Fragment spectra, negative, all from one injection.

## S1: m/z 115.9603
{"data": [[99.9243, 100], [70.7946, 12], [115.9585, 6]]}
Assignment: Reads as inorganic or metal-containing ion. A better scan would help confirm this. Estimated probability 0.78. The spectrum may be mixed. RT = 8.8 min Energy setting: 21.5.

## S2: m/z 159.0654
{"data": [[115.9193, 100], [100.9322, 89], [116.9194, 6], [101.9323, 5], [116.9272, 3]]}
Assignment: Reads as inorganic or metal-containing ion. Estimated probability 0.80. The spectrum may be mixed. RT = 8.9 min Energy setting: 21.5.

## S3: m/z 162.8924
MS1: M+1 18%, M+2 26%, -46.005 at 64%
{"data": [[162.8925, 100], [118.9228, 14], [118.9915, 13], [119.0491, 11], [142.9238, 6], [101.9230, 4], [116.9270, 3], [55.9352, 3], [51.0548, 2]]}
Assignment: Reads as inorganic or metal-containing ion. A better scan would help confirm this. Estimated probability 0.78. RT = 8.9 min Energy setting: 21.5.

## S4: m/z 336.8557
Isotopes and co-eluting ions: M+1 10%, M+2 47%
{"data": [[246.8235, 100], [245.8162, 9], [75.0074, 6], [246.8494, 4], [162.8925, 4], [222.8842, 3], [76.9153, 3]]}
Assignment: Reads as inorganic or metal-containing ion. Estimated probability 0.80. RT = 8.8 min Energy setting: 21.5.

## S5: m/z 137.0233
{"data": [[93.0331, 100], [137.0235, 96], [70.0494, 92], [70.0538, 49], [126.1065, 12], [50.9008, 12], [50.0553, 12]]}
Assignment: Reads as inorganic or metal-containing ion. A better scan would help confirm this. Estimated probability 0.78. The spectrum may be mixed. RT = 8.9 min Energy setting: 21.5.

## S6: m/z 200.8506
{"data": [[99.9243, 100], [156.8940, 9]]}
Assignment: Reads as inorganic or metal-containing ion. A better scan would help confirm this. Estimated probability 0.74. The spectrum may be mixed. RT = 8.9 min Energy setting: 21.5.

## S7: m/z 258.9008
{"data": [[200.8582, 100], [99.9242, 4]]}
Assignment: Reads as inorganic or metal-containing ion. A better scan would help confirm this. Estimated probability 0.78. RT = 8.9 min Energy setting: 21.5.

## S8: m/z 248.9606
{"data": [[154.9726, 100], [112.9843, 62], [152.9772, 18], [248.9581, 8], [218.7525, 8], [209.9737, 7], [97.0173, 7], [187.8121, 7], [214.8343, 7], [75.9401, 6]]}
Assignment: Reads as inorganic or metal-containing ion. Estimated probability 0.80. RT = 8.9 min Energy setting: 21.5.

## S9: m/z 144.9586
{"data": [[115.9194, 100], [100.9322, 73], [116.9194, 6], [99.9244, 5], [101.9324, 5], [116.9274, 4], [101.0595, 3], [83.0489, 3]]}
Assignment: Reads as inorganic or metal-containing ion. Estimated probability 0.80. The spectrum may be mixed. RT = 8.8 min Energy setting: 21.5.

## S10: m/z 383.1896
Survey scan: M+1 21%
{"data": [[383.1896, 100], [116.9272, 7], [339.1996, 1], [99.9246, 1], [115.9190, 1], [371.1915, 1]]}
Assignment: Likely iron adduct ion: FeC16H38NO3Cl-. Estimated probability 0.51. RT = 8.8 min Energy setting: 21.5.

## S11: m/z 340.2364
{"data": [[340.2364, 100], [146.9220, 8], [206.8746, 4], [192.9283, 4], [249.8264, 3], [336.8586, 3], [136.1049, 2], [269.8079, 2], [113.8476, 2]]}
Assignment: The ion is C23H31O2-. The selected precursor is its M+1 isotope peak. RT = 8.9 min Energy setting: 21.5.

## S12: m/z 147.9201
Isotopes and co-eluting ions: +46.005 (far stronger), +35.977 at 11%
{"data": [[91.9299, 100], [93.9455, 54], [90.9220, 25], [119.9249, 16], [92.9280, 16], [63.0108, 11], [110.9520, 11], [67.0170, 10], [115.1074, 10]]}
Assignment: Reads as inorganic or metal-containing ion. Estimated probability 0.80. RT = 8.9 min Energy setting: 21.5.

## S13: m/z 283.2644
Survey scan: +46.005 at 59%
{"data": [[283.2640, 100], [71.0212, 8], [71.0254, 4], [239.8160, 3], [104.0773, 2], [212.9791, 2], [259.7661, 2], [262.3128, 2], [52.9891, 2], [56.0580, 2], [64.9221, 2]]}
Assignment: Best ion formula, uncertain: C18H35O2-. RT = 8.9 min Energy setting: 21.5.

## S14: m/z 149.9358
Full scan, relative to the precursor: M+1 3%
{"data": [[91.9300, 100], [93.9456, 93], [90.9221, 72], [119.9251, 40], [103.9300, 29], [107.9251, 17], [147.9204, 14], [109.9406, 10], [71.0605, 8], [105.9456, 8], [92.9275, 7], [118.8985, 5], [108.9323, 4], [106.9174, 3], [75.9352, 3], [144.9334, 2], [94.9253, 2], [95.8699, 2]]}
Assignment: Reads as inorganic or metal-containing ion. Estimated probability 0.80. RT = 8.8 min Energy setting: 21.5.

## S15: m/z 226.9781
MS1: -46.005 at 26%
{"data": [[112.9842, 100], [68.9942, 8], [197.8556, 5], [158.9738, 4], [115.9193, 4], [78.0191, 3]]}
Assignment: Reads as inorganic or metal-containing ion. A better scan would help confirm this. Estimated probability 0.78. RT = 8.8 min Energy setting: 21.5.

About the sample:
Organism or sample type: Solanum lycopersicum
Mass spectrometer: Thermo Q Exactive Plus Orbitrap
Method: C30 reversed phase, negative mode
Material: roots
Extract: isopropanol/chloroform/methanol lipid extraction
Strain: Moneymaker
Treatment: hypoxia (48 h waterlogging)
Sample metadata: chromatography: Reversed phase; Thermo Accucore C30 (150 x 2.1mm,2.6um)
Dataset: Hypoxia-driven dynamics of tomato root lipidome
